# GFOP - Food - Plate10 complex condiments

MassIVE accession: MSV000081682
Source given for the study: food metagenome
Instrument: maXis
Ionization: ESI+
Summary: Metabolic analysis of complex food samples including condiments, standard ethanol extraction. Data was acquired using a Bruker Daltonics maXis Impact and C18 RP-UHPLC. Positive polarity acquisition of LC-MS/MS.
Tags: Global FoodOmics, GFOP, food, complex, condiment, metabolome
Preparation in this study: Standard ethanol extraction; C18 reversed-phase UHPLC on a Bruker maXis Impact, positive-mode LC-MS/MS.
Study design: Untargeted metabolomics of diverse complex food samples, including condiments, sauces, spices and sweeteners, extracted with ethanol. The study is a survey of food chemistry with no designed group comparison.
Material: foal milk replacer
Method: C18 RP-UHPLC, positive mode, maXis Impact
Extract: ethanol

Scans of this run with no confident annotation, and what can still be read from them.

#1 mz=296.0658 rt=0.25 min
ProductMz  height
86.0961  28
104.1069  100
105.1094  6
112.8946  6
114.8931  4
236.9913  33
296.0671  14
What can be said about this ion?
Likely Glycero-3-phosphocholine, C[N+](C)(C)CCOP(=O)([O-])OCC(O)CO (C8H20NO6P, [M+K]+). Estimated probability 0.87.
Annotated peaks: 296.0671 C8H20KNO6P+ precursor; 236.9913 C5H11KO6P+ (loss of C3H9N); 104.1069 C5H14NO+ choline; 86.0961 C5H12N+
Candidates for C8H20NO6P [M+K]+, with the chance of each: Glycero-3-phosphocholine, C[N+](C)(C)CCOP(=O)([O-])OCC(O)CO (0.87); something else (0.13)

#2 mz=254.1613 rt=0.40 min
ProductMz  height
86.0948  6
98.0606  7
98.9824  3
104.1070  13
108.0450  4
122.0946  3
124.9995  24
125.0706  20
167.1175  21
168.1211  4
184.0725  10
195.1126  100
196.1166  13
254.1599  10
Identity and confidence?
[M+H]+ of C11H19N5O2; a weak lead is Verpacamide A, NC(N)=NCCCC1NC(=O)C2CCCN2C1=O or something close to it. Estimated probability 0.67.
Annotated peaks: 254.1599 C11H20N5O2+ precursor; 195.1126 C10H15N2O2+ (loss of CH5N3); 167.1175 C9H15N2O+ (loss of C2H5N3O); 125.0706 C6H9N2O+; 104.1070 C5H14NO+; 98.0606 C5H8NO+
Candidates for C11H19N5O2 [M+H]+, with the chance of each: Verpacamide A, NC(N)=NCCCC1NC(=O)C2CCCN2C1=O (0.67); something else (0.33)

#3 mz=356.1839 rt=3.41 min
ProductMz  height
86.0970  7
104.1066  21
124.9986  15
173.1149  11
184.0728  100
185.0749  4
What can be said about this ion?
Probably LPC 6:0, C14H30NO7P, as [M+H]+. Estimated probability 0.75.
Annotated peaks: 184.0728 C5H15NO4P+; 124.9986 C2H6O4P+; 104.1066 C5H14NO+; 86.0970 C5H12N+

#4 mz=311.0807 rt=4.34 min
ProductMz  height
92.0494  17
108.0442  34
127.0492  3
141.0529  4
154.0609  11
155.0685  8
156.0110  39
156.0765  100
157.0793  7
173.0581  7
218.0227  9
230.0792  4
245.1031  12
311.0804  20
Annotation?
Likely Sulfadimethoxine, COc1cc(NS(=O)(=O)c2ccc(N)cc2)nc(OC)n1 (C12H14N4O4S, [M+H]+). Likely class: Benzene and substituted derivatives. Estimated probability 0.79.
Annotated peaks: 311.0804 C12H15N4O4S+ precursor; 245.1031 C12H13N4O2+ (loss of H2O2S); 218.0227 C6H8N3O4S+ (loss of C6H7N); 156.0765 C6H10N3O2+; 156.0110 C6H6NO2S+; 154.0609 C6H8N3O2+; 108.0442 C6H6NO+; 92.0494 C6H6N+
Candidates for C12H14N4O4S [M+H]+, with the chance of each: Sulfadimethoxine, COc1cc(NS(=O)(=O)c2ccc(N)cc2)nc(OC)n1 (0.79); sulphamoprine, COc1cc(OC)nc(NS(=O)(=O)c2ccc(N)cc2)n1 (0.09); Sulfadoxine, COc1ncnc(NS(=O)(=O)c2ccc(N)cc2)c1OC (0.05); something else (0.07)

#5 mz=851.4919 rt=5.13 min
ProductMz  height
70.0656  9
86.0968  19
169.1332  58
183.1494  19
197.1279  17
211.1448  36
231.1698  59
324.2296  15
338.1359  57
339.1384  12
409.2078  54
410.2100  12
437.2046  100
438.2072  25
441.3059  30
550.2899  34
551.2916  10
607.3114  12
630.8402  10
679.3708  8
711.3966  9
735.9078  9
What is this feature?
Fragments with one fitting formula: 86.0968 C5H12N+, 70.0656 C4H8N+. Possible markers: 86.0968 (leucine or isoleucine immonium).

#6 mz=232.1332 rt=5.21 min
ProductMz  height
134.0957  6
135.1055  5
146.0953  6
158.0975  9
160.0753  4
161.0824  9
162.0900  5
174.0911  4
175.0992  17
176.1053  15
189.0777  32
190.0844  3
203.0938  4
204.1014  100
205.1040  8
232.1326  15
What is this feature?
C14H18NO2+; most likely C14H17NO2 as [M+H]+. No structure assigned. Estimated probability 0.71.
Annotated peaks: 232.1326 C14H18NO2+ precursor; 204.1014 C12H14NO2+ (loss of C2H4); 162.0900 C10H12NO+ (loss of C4H6O); 158.0975 C11H12N+ (loss of C3H6O2); 146.0953 C10H12N+ (loss of C4H6O2); 134.0957 C9H12N+ (loss of C5H6O2)
Candidates for C14H17NO2 [M+H]+, with the chance of each: 6-ethoxy-2,2,4-trimethylquinolin-8-one, CCOC1=CC(=O)C2=NC(C)(C)C=C(C)C2=C1 (0.17); something else (0.83)

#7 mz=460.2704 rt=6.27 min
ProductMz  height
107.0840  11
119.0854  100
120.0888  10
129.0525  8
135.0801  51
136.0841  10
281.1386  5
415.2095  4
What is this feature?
Fragments with one fitting formula: 119.0854 C9H11+. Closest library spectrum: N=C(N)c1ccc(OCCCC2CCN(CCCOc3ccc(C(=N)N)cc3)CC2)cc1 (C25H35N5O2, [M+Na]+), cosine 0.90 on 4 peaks; too weak to name it.

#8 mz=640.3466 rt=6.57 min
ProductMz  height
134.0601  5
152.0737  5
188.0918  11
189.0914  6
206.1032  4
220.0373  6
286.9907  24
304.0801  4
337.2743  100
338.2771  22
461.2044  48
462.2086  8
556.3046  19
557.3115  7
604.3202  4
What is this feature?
[M+H]+ of C29H54NO12P; a weak lead is CCCCCC=CCC=CCCCCCCCC(=O)OCC(O)COP(=O)(O)OCCNCC1(O)OCC(O)C(O)C1O or something close to it. Estimated probability 0.50.
Annotated peaks: 556.3046 C28H47NO8P+ (loss of CH8O4); 337.2743 C21H37O3+; 220.0373 C7H11NO5P+; 189.0914 C12H13O2+; 188.0918 C8H14NO4+; 134.0601 C8H8NO+
Candidates for C29H54NO12P [M+H]+, with the chance of each: CCCCCC=CCC=CCCCCCCCC(=O)OCC(O)COP(=O)(O)OCCNCC1(O)OCC(O)C(O)C1O (0.44); CCCCCC=CCC=CCCCCCCCC(=O)OC(CO)COP(=O)(O)OCCNCC1(O)OCC(O)C(O)C1O (0.27); Hexosyl LPE 18:2, CCCCCC=CCC=CCCCCCCCC(=O)OC(CO)COP(=O)(O)OCCNC1OC(CO)C(O)C(O)C1O (0.06); something else (0.23)

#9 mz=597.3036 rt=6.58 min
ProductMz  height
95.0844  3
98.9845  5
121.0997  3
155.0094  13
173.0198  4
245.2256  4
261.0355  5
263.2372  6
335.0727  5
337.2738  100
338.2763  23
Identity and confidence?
Tentatively the lipid LPI 18:2 (C27H49O12P, [M+H]+). Estimated probability 0.67.
Annotated peaks: 337.2738 C21H37O3+; 335.0727 C9H20O11P+; 263.2372 C18H31O+; 155.0094 C3H8O5P+; 98.9845 H4O4P+

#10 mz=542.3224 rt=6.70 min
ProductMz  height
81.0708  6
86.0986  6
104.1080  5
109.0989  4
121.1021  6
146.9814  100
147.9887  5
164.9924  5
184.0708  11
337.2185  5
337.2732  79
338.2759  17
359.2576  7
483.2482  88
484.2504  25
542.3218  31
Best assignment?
C26H50NNaO7P+; most likely C26H50NO7P as [M+Na]+. No structure assigned. Estimated probability 1.00.
Annotated peaks: 542.3218 C26H50NNaO7P+ precursor; 483.2482 C23H41NaO7P+ (loss of C3H9N); 337.2185 C23H29O2+; 164.9924 C2H7NaO5P+; 146.9814 C2H5NaO4P+; 121.1021 C9H13+; 104.1080 C5H14NO+; 81.0708 C6H9+

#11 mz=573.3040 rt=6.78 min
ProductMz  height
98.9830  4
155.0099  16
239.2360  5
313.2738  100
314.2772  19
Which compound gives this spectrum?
Probably LPI 16:0, C25H49O12P, as [M+H]+. Estimated probability 0.90.
Annotated peaks: 313.2738 C19H37O3+; 239.2360 C16H31O+; 155.0099 C3H8O5P+

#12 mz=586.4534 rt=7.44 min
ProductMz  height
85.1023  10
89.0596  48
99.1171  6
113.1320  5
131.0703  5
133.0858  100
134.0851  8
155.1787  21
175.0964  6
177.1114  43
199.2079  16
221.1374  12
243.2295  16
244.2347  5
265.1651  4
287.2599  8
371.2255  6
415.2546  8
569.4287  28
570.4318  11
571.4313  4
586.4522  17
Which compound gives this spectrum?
[M+NH4]+ of C29H60O10; a weak lead is CCCCCCCCCCCOCCOCCOCCOCCOCCOCCOCCOCCOCCO or something close to it. Estimated probability 0.67.
Annotated peaks: 586.4522 C29H64NO10+ precursor; 569.4287 C29H61O10+ (loss of NH3); 415.2546 C18H39O10+; 371.2255 C16H35O9+; 287.2599 C17H35O3+; 265.1651 C12H25O6+; 221.1374 C10H21O5+; 177.1114 C8H17O4+; 175.0964 C8H15O4+; 155.1787 C11H23+; 133.0858 C6H13O3+; 131.0703 C6H11O3+; 113.1320 C8H17+; 99.1171 C7H15+; 89.0596 C4H9O2+; 85.1023 C6H13+
Candidates for C29H60O10 [M+NH4]+, with the chance of each: CCCCCCCCCCCOCCOCCOCCOCCOCCOCCOCCOCCOCCO (0.67); something else (0.33)

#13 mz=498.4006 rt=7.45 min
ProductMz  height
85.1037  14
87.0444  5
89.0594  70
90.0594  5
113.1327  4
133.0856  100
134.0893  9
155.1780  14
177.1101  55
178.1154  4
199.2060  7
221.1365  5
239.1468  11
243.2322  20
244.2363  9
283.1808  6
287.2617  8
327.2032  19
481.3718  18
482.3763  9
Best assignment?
[M+NH4]+ of C25H52O8; a weak lead is CCCCCCCCCCCOCCOCCOCCOCCOCCOCCOCCO or something close to it. Estimated probability 0.55.
Annotated peaks: 481.3718 C25H53O8+ (loss of NH3); 327.2032 C14H31O8+; 243.2322 C15H31O2+; 221.1365 C10H21O5+; 199.2060 C13H27O+; 133.0856 C6H13O3+; 89.0594 C4H9O2+; 87.0444 C4H7O2+
Candidates for C25H52O8 [M+NH4]+, with the chance of each: CCCCCCCCCCCOCCOCCOCCOCCOCCOCCOCCO (0.55); something else (0.45)

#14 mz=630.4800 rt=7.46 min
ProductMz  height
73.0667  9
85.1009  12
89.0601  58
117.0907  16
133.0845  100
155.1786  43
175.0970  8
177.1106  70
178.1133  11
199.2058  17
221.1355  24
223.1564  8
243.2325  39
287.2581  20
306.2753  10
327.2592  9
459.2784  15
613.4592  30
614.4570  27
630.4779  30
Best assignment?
C31H68NO11+; most likely C31H64O11 as [M+NH4]+. No structure assigned. Estimated probability 0.93.
Annotated peaks: 630.4779 C31H68NO11+ precursor; 459.2784 C20H43O11+; 287.2581 C17H35O3+; 243.2325 C15H31O2+; 199.2058 C13H27O+; 177.1106 C8H17O4+; 175.0970 C8H15O4+; 155.1786 C11H23+; 117.0907 C6H13O2+; 89.0601 C4H9O2+; 85.1009 C6H13+
Candidates for C31H64O11 [M+NH4]+, with the chance of each: CCCCCCCCCCCOCCOCCOCCOCCOCCOCCOCCOCCOCCOCCO (0.48); something else (0.52)

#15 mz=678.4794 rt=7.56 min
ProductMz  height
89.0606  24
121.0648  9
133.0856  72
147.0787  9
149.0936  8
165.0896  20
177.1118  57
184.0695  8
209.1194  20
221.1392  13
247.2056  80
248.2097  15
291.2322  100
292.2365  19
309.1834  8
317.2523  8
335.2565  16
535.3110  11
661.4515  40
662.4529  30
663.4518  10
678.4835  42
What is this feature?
Tentative composition C35H68NO11+. Estimated probability 0.78.
Annotated peaks: 678.4835 C35H68NO11+ precursor; 662.4529 C34H64NO11+ (loss of CH4); 661.4515 C35H65O11+ (loss of NH3); 535.3110 C26H47O11+; 335.2565 C21H35O3+; 309.1834 C21H25O2+; 291.2322 C19H31O2+; 247.2056 C17H27O+; 221.1392 C10H21O5+; 177.1118 C8H17O4+; 165.0896 C10H13O2+; 133.0856 C6H13O3+; 121.0648 C8H9O+; 89.0606 C4H9O2+

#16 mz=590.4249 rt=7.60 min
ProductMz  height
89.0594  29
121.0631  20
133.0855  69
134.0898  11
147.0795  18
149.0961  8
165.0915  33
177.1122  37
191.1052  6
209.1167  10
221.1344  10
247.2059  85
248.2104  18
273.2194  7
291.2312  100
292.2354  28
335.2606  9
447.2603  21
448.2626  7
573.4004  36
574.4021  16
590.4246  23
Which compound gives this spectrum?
[M+NH4]+ of C31H56O9; a weak lead is CCCCCCCCCc1ccc(OCCOCCOCCOCCOCCOCCOCCOCCO)cc1 or something close to it. Estimated probability 0.52.
Annotated peaks: 590.4246 C31H60NO9+ precursor; 573.4004 C31H57O9+ (loss of NH3); 447.2603 C22H39O9+; 291.2312 C19H31O2+; 273.2194 C19H29O+; 247.2059 C17H27O+; 221.1344 C17H17+; 209.1167 C12H17O3+; 191.1052 C12H15O2+; 165.0915 C10H13O2+; 149.0961 C10H13O+; 147.0795 C10H11O+
Candidates for C31H56O9 [M+NH4]+, with the chance of each: CCCCCCC(C)(C)c1ccc(OCCOCCOCCOCCOCCOCCOCCOCCO)cc1 (0.19); CCCCCCCCCc1ccc(OCCOCCOCCOCCOCCOCCOCCOCCO)cc1 (0.19); something else (0.62)

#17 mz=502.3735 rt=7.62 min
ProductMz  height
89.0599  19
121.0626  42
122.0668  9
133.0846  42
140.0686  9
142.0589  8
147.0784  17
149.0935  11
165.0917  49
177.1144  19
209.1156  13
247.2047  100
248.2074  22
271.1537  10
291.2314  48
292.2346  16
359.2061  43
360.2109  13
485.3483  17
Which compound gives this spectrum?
[M+NH4]+ of C27H48O7; a weak lead is CCCCCCCCCc1ccc(OCCOCCOCCOCCOCCOCCO)cc1 or something close to it. Estimated probability 0.51.
Annotated peaks: 485.3483 C27H49O7+ (loss of NH3); 359.2061 C18H31O7+; 271.1537 C14H23O5+; 247.2047 C17H27O+; 209.1156 C12H17O3+; 165.0917 C10H13O2+
Candidates for C27H48O7 [M+NH4]+, with the chance of each: CCCCCCCCCc1ccc(OCCOCCOCCOCCOCCOCCO)cc1 (0.37); CCCCCCC(C)(C)c1ccc(OCCOCCOCCOCCOCCOCCO)cc1 (0.29); CCC(C)CCC(CC)c1ccc(OCCOCCOCCOCCOCCOCCO)cc1 (0.04); something else (0.30)

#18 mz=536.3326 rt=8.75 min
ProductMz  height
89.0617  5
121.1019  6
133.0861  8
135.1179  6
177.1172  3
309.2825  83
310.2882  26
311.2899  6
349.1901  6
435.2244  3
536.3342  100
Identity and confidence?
Fragments with one fitting formula: 135.1179 C10H15+, 121.1019 C9H13+.

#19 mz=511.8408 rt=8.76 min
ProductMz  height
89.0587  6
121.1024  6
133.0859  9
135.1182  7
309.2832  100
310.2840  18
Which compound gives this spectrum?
Fragments with one fitting formula: 135.1182 C10H15+, 121.1024 C9H13+, 89.0587 C4H9O2+.

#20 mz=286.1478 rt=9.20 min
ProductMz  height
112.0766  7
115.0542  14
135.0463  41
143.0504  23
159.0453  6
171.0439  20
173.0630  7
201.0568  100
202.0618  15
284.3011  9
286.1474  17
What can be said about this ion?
Formula candidates: C14H24NO3S+ (69% of fragment height). Top candidate: [M+H]+ of C14H23NO3S. Assuming C14H24NO3S+: fragments: 201.0568 C9H13O3S+, 173.0630 C8H13O2S+, 143.0504 C10H7O+, 135.0463 C5H11O2S+, 115.0542 C9H7+, 112.0766 C6H10NO+.

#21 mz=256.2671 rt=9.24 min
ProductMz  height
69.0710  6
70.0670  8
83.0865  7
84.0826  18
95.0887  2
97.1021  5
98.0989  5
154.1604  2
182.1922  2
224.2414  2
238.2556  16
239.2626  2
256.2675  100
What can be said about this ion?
Precursor loses H2O to 238.2556. Fragments with one fitting formula: 154.1604 C10H20N+.

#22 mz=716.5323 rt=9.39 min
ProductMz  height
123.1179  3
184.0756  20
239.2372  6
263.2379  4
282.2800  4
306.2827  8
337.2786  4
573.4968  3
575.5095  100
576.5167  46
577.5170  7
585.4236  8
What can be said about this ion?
Precursor loses C2H8NO4P to 575.5095. Formula candidates: C39H74NO10+ (88% of fragment height).
